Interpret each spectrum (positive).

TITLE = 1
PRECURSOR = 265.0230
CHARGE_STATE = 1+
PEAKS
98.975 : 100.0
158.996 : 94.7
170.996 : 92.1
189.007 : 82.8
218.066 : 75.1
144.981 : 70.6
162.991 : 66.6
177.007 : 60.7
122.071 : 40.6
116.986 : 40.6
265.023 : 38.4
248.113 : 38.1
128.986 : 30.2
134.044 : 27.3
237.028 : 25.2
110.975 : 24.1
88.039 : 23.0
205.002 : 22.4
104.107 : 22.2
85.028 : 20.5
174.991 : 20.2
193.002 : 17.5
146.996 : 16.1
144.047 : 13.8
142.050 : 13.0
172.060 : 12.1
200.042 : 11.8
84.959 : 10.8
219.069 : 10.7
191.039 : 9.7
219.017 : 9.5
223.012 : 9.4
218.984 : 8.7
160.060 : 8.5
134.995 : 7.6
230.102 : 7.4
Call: Likely calcium adduct ion: CaC7H13O8+. Estimated probability 0.97. Observed at 0.3 min.

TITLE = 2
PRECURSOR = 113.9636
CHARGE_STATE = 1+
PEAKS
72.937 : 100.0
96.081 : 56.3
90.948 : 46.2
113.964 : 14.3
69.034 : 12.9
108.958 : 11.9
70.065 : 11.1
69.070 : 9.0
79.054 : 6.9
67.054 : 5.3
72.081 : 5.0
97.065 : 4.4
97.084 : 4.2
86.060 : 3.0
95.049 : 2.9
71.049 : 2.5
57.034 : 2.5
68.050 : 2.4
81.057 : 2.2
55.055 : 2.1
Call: Likely iron adduct ion: FeC2H4NO+. A better scan would help confirm this. Estimated probability 0.95. Observed at 0.2 min.

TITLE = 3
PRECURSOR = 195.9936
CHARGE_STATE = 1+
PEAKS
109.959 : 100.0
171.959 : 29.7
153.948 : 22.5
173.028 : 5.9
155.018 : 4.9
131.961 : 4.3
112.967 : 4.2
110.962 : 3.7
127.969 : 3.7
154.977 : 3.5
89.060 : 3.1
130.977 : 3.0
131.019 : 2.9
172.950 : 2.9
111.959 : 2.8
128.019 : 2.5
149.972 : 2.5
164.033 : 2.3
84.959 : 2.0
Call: Likely iron adduct ion: FeC6H8N2O2+. A better scan would help confirm this. Estimated probability 0.92. Observed at 0.2 min.

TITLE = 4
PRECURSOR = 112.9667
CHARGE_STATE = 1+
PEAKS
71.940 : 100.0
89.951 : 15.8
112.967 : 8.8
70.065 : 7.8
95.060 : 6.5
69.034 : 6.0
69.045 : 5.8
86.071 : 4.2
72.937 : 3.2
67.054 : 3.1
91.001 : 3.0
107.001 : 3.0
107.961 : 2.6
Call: No confident match or formula. Observed at 0.2 min.

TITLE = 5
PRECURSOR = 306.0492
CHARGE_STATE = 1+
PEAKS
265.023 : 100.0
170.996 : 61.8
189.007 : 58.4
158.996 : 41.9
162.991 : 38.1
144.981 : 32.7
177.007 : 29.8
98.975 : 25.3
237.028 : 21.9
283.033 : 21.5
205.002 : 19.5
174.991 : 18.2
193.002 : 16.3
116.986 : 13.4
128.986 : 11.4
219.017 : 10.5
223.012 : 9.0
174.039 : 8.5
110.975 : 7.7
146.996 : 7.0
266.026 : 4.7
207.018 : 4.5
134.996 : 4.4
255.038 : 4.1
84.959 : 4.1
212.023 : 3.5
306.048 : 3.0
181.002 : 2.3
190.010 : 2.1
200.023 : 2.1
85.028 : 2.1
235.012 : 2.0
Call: Likely metal adduct ion. Estimated probability 0.81. Observed at 0.3 min.

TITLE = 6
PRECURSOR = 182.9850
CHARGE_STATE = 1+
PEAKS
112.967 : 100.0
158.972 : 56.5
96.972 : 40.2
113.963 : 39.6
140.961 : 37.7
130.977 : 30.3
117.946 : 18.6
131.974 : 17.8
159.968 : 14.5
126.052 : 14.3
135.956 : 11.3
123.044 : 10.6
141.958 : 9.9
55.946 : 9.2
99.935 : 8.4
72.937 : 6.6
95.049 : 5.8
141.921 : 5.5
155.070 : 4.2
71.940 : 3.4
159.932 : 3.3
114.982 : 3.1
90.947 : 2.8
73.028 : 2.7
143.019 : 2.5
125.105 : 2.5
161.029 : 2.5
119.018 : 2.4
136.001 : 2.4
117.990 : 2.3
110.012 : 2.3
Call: Likely inorganic or metal-containing ion. Estimated probability 0.80. Observed at 0.2 min.

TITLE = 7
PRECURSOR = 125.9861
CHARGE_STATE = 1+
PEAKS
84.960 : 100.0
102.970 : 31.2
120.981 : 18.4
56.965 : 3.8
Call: Likely calcium adduct ion: CaC3H4NO2+. Estimated probability 0.65. Observed at 0.2 min.

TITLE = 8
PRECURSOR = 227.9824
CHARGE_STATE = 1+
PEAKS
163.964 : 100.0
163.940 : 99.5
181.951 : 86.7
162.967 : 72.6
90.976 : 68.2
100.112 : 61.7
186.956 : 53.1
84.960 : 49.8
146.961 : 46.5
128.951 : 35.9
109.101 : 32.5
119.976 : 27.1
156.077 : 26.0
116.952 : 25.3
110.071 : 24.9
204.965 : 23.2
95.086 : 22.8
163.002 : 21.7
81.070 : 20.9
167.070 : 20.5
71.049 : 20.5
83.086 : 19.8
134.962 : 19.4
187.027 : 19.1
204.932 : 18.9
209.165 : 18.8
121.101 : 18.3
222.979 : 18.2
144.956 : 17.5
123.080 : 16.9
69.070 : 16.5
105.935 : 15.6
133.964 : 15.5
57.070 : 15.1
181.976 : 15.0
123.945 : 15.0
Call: Likely inorganic or metal-containing ion. Estimated probability 0.80. Observed at 0.2 min.

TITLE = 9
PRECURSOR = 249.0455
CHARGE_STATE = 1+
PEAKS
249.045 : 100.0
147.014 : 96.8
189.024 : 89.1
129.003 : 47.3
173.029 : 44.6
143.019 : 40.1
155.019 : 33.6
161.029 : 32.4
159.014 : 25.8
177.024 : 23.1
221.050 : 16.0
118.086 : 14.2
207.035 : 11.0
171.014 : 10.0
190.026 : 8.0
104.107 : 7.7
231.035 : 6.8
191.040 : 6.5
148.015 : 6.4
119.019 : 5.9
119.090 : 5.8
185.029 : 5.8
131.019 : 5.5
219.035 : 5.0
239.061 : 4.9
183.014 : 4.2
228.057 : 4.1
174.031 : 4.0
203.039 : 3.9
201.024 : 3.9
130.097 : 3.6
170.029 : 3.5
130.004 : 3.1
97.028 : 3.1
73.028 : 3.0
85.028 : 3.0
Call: Precursor loses CO to 221.050, C2H2O to 207.035, C2H4O2 to 189.024. Observed at 0.3 min.

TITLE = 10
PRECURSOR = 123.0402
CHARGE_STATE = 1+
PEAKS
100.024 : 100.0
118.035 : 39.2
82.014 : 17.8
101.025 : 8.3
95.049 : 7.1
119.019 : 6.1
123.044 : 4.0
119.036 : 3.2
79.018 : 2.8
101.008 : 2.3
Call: Likely magnesium adduct ion: MgC4H7N2O+. Estimated probability 0.89. Observed at 0.3 min.

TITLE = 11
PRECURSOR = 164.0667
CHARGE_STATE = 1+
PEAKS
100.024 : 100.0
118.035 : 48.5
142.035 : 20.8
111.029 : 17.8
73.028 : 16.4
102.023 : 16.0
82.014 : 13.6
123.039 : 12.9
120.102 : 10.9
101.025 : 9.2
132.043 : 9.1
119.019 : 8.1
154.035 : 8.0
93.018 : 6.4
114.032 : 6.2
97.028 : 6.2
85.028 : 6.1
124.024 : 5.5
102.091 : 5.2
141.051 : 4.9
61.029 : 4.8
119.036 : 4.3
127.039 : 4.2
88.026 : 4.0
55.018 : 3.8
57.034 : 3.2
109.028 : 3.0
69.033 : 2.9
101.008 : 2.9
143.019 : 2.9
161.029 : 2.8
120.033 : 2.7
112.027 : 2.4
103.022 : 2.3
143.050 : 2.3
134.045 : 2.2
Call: By mass alone: 97.028 C5H5O2+, 85.028 C4H5O2+, 73.028 C3H5O2+. Observed at 0.2 min.

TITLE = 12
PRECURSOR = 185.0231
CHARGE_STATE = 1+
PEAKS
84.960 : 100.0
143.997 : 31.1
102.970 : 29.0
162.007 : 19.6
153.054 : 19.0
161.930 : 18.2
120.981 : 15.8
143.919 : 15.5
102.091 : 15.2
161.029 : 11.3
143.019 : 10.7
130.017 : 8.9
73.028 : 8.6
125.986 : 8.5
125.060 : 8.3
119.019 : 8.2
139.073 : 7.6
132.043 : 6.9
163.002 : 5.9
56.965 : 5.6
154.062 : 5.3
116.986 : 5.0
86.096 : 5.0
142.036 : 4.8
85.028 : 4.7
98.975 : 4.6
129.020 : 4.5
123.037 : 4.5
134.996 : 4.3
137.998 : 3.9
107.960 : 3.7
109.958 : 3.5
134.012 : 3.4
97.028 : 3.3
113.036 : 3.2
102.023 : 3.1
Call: Likely calcium adduct ion: CaC5H9N2O3+. Estimated probability 0.72. Observed at 0.3 min.

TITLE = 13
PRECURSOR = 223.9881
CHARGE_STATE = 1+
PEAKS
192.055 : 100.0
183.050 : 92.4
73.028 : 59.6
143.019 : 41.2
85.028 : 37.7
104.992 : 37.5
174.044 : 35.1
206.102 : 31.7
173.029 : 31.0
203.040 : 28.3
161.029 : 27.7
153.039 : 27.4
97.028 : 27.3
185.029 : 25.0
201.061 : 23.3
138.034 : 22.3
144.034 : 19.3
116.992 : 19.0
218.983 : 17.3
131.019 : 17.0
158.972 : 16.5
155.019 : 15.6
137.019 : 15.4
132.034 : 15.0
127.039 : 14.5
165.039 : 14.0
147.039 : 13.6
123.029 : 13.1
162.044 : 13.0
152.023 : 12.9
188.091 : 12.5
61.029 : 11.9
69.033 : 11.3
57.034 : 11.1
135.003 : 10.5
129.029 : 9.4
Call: Likely inorganic or metal-containing ion. A better scan would help confirm this. Estimated probability 0.76. Observed at 0.2 min.

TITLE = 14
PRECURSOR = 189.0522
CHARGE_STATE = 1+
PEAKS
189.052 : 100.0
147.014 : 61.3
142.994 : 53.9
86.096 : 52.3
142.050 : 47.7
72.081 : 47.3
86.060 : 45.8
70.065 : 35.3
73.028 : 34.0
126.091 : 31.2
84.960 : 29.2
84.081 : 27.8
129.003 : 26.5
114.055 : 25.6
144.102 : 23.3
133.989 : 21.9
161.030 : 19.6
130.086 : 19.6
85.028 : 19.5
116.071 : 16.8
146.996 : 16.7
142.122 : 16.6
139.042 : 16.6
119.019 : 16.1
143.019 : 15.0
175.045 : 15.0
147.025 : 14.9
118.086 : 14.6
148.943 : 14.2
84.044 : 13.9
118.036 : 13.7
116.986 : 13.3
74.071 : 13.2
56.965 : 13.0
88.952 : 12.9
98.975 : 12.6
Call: By mass alone: 142.050 C6H8NO3+, 114.055 C5H8NO2+, 86.060 C4H8NO+, 85.028 C4H5O2+, 84.081 C5H10N+, 84.044 C4H6NO+, 74.071 C2H8N3+, 73.028 C3H5O2+, 72.081 C4H10N+, 70.065 C4H8N+. Often a marker: 84.081 (lysine or pipecolate immonium), 84.044 (glutamate or glutamine fragment), 70.065 (proline immonium); isomers are possible. Observed at 0.3 min.

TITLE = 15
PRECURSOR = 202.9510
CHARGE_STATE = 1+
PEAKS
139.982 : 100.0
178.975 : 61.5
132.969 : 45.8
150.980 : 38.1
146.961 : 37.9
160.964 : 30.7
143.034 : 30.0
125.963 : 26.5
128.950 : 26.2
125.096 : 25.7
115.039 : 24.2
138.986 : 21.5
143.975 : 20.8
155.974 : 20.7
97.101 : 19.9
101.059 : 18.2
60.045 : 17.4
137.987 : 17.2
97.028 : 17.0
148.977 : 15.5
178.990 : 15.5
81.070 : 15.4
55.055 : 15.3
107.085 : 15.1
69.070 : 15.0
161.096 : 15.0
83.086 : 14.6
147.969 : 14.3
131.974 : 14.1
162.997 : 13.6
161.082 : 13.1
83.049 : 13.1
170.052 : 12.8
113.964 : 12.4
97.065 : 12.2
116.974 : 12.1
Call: Likely inorganic or metal-containing ion. Estimated probability 0.80. Observed at 0.2 min.

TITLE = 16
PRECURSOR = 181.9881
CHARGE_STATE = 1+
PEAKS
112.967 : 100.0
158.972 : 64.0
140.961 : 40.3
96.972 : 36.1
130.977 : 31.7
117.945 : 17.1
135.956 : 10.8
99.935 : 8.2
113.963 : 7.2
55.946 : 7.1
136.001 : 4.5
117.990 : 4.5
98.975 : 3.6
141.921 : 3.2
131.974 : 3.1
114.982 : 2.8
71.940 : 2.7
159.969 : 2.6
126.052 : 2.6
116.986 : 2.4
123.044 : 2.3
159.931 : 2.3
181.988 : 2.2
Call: Likely inorganic or metal-containing ion. Estimated probability 0.80. Observed at 0.2 min.

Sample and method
Source given for the study: built environment
MS platform: Q Exactive
Sample metadata: extract: 50% ethanol; material: metal surface swab; method: C18 positive ESI Q Exactive Plus; setting: office building; surface location: garbage_can
Data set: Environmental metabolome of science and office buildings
